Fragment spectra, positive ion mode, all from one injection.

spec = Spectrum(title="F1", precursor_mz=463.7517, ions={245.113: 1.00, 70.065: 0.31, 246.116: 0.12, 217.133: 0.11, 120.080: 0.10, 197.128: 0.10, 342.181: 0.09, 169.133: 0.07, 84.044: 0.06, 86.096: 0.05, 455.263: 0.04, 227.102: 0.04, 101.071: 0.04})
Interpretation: Low-mass fragments fit 120.080 C8H10N+, 84.044 C4H6NO+, 70.065 C4H8N+. tR 5.6 min.

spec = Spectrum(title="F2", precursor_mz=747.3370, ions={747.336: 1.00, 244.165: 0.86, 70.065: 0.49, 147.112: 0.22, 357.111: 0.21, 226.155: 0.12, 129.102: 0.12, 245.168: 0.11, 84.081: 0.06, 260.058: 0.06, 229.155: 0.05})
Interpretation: Low-mass fragments fit 84.081 C5H10N+, 70.065 C4H8N+. tR 5.6 min.

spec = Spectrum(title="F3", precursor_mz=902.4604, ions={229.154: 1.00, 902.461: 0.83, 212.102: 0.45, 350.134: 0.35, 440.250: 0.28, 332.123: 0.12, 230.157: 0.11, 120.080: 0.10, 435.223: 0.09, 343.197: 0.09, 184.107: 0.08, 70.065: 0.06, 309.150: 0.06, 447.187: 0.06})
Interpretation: [M+H]+ of C42H63N9O13; a weak lead is CCC(C)C(NC(=O)C1CCCN1C(=O)C(CC(N)=O)NC(=O)C1CCCN1C(=O)C(NC(=O)C(CC(=O)O)NC(=O)C(CO)NC(=O)C(N)Cc1ccccc1)C(C)CC)C(=O)O or something close to it. Likely class: Peptidomimetics. tR 5.6 min.
Peak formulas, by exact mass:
- 70.065: C4H8N+
- 120.080: C8H10N+
- 184.107: C8H14N3O2+
- 212.102: C9H14N3O3+
- 229.154: C11H21N2O3+
- 902.461: precursor
Chance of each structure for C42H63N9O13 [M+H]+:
- CCC(C)C(NC(=O)C1CCCN1C(=O)C(CC(N)=O)NC(=O)C1CCCN1C(=O)C(NC(=O)C(CC(=O)O)NC(=O)C(CO)NC(=O)C(N)Cc1ccccc1)C(C)CC)C(=O)O 0.15
- none of these 0.85

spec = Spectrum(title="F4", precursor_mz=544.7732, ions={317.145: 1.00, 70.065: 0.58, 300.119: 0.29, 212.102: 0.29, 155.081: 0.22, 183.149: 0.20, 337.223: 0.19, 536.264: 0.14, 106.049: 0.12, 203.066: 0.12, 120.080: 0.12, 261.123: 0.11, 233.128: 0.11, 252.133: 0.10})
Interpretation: Low-mass fragments fit 120.080 C8H10N+, 106.049 C3H8NO3+, 70.065 C4H8N+. tR 5.6 min.

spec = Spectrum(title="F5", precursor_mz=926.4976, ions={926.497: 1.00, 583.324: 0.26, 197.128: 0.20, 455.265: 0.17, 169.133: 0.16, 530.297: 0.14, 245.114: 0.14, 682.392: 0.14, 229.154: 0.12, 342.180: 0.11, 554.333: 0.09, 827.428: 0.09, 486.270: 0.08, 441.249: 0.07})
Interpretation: Ion formula probably C45H68N9O12+. tR 5.6 min.
Peak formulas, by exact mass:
- 169.133: C9H17N2O+
- 197.128: C10H17N2O2+
- 229.154: C11H21N2O3+
- 342.180: C19H24N3O3+
- 827.428: C40H59N8O11+
- 926.497: precursor
Chance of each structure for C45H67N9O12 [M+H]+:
- CCC(C)C(NC(=O)C(Cc1ccccc1)NC(=O)C1CCCN1C(=O)C1CCCN1C(=O)C(N)C(C)C)C(=O)NC(CCC(N)=O)C(=O)N1CCCC1C(=O)NC(CCC(=O)O)C(=O)O 0.11
- CC(C)CC(NC(=O)C(Cc1ccccc1)NC(=O)C1CCCN1C(=O)C1CCCN1C(=O)C(N)C(C)C)C(=O)NC(CCC(N)=O)C(=O)N1CCCC1C(=O)NC(CCC(=O)O)C(=O)O (in silico) 0.03
- none of these 0.86

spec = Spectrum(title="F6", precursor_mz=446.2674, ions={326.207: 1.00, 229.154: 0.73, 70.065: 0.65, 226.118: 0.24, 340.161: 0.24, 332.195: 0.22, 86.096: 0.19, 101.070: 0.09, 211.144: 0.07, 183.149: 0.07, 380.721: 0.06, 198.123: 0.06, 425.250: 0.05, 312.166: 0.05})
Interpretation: Low-mass fragments fit 101.070 C4H9N2O+, 86.096 C5H12N+, 70.065 C4H8N+. tR 5.6 min.

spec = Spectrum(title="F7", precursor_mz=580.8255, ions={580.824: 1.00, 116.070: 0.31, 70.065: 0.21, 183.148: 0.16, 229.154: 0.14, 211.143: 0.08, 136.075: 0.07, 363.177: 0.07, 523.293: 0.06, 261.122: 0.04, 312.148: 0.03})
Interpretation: Low-mass fragments fit 116.070 C5H10NO2+, 70.065 C4H8N+. tR 5.6 min.

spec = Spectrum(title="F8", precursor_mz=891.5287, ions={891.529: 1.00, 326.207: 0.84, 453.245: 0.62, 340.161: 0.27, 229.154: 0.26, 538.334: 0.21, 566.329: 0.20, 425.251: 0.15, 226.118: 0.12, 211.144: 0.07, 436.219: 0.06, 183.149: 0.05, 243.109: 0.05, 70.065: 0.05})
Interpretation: [M+H]+ of C42H70N10O11; a weak lead is CCC(C)C(NC(=O)C(CC(N)=O)NC(=O)C(CCC(N)=O)NC(=O)C1CCCN1C(=O)C(N)CC(C)C)C(=O)N1CCCC1C(=O)N1CCCC1C(=O)NC(CC(C)C)C(=O)O or something close to it. tR 5.6 min.
Peak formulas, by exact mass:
- 70.065: C4H8N+
- 183.149: C10H19N2O+
- 211.144: C11H19N2O2+
- 226.118: C10H16N3O3+
- 229.154: C11H21N2O3+
- 891.529: precursor
Chance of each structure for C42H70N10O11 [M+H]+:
- CCC(C)C(NC(=O)C(CC(N)=O)NC(=O)C(CCC(N)=O)NC(=O)C1CCCN1C(=O)C(N)CC(C)C)C(=O)N1CCCC1C(=O)N1CCCC1C(=O)NC(CC(C)C)C(=O)O 0.13
- none of these 0.87

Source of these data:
Source: Burkholderia ambifaria
Instrument: impact II
Extract: solid-phase extraction
Treatment: untreated control
Medium: LB
Time: 48 h
Strain: HI4274
Data set: Molecular Networking Example Dataset - Burkholderia LB
Tags: Burkholderia, ornibactin
